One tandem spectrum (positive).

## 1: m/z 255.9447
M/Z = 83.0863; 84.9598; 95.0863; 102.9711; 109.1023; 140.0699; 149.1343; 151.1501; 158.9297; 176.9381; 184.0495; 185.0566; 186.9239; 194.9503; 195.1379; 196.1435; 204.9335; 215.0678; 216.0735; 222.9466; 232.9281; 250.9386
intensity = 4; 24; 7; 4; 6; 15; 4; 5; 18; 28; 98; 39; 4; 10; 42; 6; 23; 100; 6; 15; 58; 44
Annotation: Reads as inorganic or metal-containing ion. A better scan would help confirm this. Confidence 0.78. Observed at 256 s.

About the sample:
Organism: Zea mays with Bacillus subtilis
Mass spectrometer: Q-Exactive
Preparation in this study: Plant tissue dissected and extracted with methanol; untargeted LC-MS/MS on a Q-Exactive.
Material: corn plant tissue
Treatment: Bacillus subtilis inoculation
Extract: methanol
Data set: Corn-Bacillus Interaction V
Tags: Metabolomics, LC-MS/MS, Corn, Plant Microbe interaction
